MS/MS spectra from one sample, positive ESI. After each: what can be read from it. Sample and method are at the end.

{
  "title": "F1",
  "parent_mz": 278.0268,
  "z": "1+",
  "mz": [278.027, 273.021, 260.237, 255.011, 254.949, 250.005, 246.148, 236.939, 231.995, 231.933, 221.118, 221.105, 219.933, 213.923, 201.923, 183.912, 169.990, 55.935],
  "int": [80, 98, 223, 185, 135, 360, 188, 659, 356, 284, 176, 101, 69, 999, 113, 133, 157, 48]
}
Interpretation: Likely inorganic or metal-containing ion. Observed at 7.1 min.

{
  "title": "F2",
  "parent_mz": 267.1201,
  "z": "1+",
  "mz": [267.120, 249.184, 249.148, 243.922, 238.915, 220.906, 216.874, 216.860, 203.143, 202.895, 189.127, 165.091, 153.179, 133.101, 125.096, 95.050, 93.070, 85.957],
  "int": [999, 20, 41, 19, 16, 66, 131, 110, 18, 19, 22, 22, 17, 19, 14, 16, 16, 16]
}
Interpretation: Tentative composition C12H20NaO5+. Another ion of the same compound would help confirm this. Observed at 7.3 min.

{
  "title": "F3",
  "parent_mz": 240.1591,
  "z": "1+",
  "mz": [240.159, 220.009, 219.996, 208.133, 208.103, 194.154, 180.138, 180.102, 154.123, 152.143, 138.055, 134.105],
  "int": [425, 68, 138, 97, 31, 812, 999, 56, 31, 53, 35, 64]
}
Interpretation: Likely formula C13H21NO3 ([M+H]+, ion C13H22NO3+). Class: Carboxylic acids and derivatives. Observed at 7.3 min.
Annotated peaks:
- 240.159 = C13H22NO3+ (precursor)
- 208.133 = C12H18NO2+ (CH4O lost)
- 194.154 = C12H20NO+ (CH2O2 lost)
- 180.138 = C11H18NO+ (C2H4O2 lost)
- 180.102 = C10H14NO2+ (C3H8O lost)
- 152.143 = C10H18N+ (C3H4O3 lost)

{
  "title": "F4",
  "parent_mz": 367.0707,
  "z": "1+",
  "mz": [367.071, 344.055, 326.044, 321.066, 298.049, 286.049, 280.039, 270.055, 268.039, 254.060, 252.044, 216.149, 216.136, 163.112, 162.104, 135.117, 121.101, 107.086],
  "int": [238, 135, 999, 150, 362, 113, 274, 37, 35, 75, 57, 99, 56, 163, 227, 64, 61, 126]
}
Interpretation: Likely iron adduct ion: FeC15H21NO6+. Observed at 7.5 min.

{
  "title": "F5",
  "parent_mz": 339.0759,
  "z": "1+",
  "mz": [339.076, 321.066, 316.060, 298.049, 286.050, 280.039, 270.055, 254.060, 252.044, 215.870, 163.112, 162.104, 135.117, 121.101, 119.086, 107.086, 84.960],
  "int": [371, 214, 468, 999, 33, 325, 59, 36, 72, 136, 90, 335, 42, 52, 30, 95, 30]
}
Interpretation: Neutral losses: H2O to 321.066. By mass alone: 163.112 C11H15O+, 121.101 C9H13+, 107.086 C8H11+. Observed at 7.5 min.

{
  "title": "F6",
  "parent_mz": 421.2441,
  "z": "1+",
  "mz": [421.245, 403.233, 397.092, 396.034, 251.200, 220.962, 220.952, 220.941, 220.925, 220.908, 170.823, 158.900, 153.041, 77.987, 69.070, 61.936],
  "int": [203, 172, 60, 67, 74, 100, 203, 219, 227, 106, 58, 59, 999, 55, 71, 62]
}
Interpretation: Ion formula C21H33N4O5+; adduct and structure open. A better scan would help confirm this. Observed at 7.7 min.

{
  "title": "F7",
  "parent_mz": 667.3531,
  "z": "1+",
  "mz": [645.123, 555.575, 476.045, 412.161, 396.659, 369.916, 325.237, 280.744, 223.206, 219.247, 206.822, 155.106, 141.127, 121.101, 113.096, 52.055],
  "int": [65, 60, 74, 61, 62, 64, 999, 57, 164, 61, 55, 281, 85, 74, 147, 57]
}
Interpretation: By mass alone: 141.127 C9H17O+, 121.101 C9H13+, 113.096 C7H13O+. Observed at 7.7 min.

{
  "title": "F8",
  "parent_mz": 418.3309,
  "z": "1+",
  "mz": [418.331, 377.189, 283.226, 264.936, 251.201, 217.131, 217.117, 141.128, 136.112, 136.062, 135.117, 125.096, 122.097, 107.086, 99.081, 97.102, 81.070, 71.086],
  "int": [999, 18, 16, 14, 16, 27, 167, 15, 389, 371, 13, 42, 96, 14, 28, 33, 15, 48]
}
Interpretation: By mass alone: 136.112 C9H14N+, 136.062 C5H6N5+, 125.096 C8H13O+, 122.097 C8H12N+, 99.081 C6H11O+, 97.102 C7H13+, 71.086 C5H11+. Often a marker: 136.062 (protonated adenine); isomers are possible. Observed at 7.8 min.

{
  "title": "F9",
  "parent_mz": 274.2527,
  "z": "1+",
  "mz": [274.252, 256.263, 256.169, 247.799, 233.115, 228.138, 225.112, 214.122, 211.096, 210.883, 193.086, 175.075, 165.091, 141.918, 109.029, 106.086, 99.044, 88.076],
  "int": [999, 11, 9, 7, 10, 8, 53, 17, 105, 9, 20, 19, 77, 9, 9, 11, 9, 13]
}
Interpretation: Unassigned. Observed at 7.9 min.

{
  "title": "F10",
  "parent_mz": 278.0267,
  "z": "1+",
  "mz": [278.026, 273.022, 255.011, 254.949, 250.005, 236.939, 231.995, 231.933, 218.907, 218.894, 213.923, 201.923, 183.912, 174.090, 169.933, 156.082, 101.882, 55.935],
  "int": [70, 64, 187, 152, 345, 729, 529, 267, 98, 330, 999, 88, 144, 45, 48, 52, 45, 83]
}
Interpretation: Likely inorganic or metal-containing ion. Observed at 8.0 min.

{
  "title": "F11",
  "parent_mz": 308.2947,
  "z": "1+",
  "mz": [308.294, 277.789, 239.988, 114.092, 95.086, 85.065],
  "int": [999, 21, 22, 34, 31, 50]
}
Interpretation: Likely formula C20H37NO ([M+H]+, ion C20H38NO+). Observed at 8.0 min.
Annotated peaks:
- 308.294 = C20H38NO+ (precursor)
- 114.092 = C6H12NO+
- 95.086 = C7H11+
- 85.065 = C5H9O+

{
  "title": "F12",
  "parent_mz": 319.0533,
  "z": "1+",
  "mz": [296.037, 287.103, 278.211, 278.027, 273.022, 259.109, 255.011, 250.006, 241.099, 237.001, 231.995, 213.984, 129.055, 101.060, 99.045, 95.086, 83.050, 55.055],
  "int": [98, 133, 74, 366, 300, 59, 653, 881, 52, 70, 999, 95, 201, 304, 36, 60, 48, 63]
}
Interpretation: By mass alone: 129.055 C6H9O3+, 101.060 C5H9O2+, 95.086 C7H11+. Observed at 8.1 min.

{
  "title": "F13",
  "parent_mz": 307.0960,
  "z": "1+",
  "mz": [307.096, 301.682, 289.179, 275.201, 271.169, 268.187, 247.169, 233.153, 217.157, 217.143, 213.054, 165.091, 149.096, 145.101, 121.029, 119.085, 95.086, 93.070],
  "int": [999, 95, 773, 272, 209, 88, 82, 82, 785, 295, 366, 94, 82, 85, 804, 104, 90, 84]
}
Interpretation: By mass alone: 149.096 C10H13O+, 145.101 C11H13+, 119.085 C9H11+, 95.086 C7H11+, 93.070 C7H9+. Observed at 8.2 min.

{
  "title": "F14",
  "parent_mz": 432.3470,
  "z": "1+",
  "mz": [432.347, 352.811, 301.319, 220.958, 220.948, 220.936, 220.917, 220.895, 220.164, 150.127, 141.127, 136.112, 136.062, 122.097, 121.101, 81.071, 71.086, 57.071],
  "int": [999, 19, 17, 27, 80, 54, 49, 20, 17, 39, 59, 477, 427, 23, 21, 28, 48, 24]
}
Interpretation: By mass alone: 141.127 C9H17O+, 136.112 C9H14N+, 136.062 C5H6N5+. Often a marker: 136.062 (protonated adenine); isomers are possible. Observed at 8.2 min.

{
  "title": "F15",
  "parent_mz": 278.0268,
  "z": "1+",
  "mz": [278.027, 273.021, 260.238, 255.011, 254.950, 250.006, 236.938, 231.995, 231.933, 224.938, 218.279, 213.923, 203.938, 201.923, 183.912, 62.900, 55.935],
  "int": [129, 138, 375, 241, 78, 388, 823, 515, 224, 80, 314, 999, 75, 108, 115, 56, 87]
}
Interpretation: Likely inorganic or metal-containing ion. Observed at 8.3 min.

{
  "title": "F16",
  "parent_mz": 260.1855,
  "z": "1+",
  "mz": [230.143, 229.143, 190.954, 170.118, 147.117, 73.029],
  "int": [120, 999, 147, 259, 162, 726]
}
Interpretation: Tentative composition C13H26NO4+. Observed at 8.4 min.
Annotated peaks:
- 229.143 = C12H21O4+ (CH5N lost)
- 170.118 = C9H16NO2+ (C4H10O2 lost)
- 147.117 = C11H15+
- 73.029 = C3H5O2+

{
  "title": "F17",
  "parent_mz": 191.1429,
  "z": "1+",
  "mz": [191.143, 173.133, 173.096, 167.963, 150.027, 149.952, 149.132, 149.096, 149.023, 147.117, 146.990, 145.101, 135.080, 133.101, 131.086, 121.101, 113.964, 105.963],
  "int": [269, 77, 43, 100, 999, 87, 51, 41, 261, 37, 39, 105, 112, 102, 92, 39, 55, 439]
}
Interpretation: Tentative composition C13H19O+. Much of the strong signal is not assigned to this ion. Observed at 8.4 min.

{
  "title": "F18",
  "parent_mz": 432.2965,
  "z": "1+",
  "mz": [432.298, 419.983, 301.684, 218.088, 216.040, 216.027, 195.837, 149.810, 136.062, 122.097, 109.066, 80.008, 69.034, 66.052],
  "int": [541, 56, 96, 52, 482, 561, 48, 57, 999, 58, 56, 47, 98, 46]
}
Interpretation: By mass alone: 136.062 C5H6N5+, 122.097 C8H12N+. Often a marker: 136.062 (protonated adenine); isomers are possible. Observed at 8.5 min.

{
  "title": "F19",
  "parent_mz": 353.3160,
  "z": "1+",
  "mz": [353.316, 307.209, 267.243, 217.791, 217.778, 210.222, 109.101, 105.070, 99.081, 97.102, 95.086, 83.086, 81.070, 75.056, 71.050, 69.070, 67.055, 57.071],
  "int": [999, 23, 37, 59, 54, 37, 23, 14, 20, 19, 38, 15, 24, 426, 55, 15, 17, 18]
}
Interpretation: Tentative composition C21H41N2O2+. A better scan would help confirm this. Observed at 8.6 min.
Annotated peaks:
- 353.316 = C21H41N2O2+ (precursor)
- 267.243 = C16H31N2O+ (C5H10O lost)
- 210.222 = C14H28N+
- 109.101 = C8H13+
- 99.081 = C6H11O+
- 97.102 = C7H13+
- 95.086 = C7H11+
- 81.070 = C6H9+
- 75.056 = C2H7N2O+
- 71.050 = C4H7O+
- 57.071 = C4H9+

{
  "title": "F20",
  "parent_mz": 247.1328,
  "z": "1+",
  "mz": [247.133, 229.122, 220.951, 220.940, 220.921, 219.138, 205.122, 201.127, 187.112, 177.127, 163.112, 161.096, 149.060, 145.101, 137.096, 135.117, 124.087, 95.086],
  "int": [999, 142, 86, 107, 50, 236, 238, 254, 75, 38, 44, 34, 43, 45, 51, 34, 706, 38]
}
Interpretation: Ion formula C15H19O3+; adduct and structure open. Observed at 8.6 min.
Annotated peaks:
- 247.133 = C15H19O3+ (precursor)
- 229.122 = C15H17O2+ (H2O lost)
- 219.138 = C14H19O2+ (CO lost)
- 205.122 = C13H17O2+ (C2H2O lost)
- 201.127 = C14H17O+ (CH2O2 lost)
- 187.112 = C13H15O+ (C2H4O2 lost)
- 177.127 = C12H17O+ (C3H2O2 lost)
- 163.112 = C11H15O+ (C4H4O2 lost)
- 161.096 = C11H13O+ (C4H6O2 lost)
- 149.060 = C9H9O2+ (C6H10O lost)
- 145.101 = C11H13+
- 137.096 = C9H13O+
- 135.117 = C10H15+
- 95.086 = C7H11+

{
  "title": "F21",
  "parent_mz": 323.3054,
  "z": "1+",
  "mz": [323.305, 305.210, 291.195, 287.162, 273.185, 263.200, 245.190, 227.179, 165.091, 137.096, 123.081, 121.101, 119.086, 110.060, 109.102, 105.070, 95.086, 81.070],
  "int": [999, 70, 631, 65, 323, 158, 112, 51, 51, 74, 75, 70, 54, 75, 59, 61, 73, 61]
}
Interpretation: By mass alone: 137.096 C9H13O+, 123.081 C8H11O+, 121.101 C9H13+, 119.086 C9H11+, 110.060 C6H8NO+, 109.102 C8H13+, 105.070 C8H9+, 95.086 C7H11+, 81.070 C6H9+. Observed at 8.7 min.

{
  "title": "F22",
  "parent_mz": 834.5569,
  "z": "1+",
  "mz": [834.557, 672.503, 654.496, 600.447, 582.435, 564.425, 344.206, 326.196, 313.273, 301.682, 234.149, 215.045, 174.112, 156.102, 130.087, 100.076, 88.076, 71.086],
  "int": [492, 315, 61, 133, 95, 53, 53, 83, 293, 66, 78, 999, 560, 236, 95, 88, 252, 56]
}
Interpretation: By mass alone: 174.112 C8H16NO3+, 156.102 C8H14NO2+, 130.087 C6H12NO2+, 100.076 C5H10NO+, 88.076 C4H10NO+. Observed at 8.8 min.

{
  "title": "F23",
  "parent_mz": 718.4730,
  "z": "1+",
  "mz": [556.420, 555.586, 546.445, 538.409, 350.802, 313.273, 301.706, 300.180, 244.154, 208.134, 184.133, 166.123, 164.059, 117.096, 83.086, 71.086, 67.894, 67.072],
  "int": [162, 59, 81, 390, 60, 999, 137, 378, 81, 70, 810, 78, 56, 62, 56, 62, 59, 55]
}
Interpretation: By mass alone: 166.123 C10H16NO+, 83.086 C6H11+, 71.086 C5H11+. Observed at 8.8 min.

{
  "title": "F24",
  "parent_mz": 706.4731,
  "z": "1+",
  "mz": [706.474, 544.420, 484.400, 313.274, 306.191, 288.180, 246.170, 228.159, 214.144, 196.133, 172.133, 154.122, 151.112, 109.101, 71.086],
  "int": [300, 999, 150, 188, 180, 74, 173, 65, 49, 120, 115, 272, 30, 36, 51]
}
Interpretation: Likely formula C36H67NO12 ([M+H]+, ion C36H68NO12+). Observed at 8.9 min.
Annotated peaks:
- 706.474 = C36H68NO12+ (precursor)
- 544.420 = C30H58NO7+
- 484.400 = C28H54NO5+
- 313.274 = C19H37O3+
- 306.191 = C14H28NO6+
- 288.180 = C14H26NO5+
- 246.170 = C12H24NO4+
- 228.159 = C12H22NO3+
- 214.144 = C11H20NO3+
- 196.133 = C11H18NO2+
- 172.133 = C9H18NO2+
- 154.122 = C9H16NO+
- 71.086 = C5H11+

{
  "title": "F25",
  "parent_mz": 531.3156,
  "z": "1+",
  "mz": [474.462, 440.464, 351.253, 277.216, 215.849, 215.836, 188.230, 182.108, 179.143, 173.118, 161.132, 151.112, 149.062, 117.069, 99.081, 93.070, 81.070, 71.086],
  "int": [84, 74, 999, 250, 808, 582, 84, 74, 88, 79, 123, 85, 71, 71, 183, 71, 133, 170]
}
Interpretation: Neutral losses: C6H12O6 to 351.253. By mass alone: 173.118 C9H17O3+, 161.132 C12H17+, 151.112 C10H15O+, 99.081 C6H11O+, 93.070 C7H9+, 81.070 C6H9+. Observed at 8.9 min.

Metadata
Source given for the study: environmental samples
Study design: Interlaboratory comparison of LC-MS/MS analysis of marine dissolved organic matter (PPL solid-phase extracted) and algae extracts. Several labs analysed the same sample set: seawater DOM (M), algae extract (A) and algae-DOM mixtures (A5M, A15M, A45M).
Run details: material: algae extract; extract: PPL solid-phase extraction; method: laboratory 8
Study: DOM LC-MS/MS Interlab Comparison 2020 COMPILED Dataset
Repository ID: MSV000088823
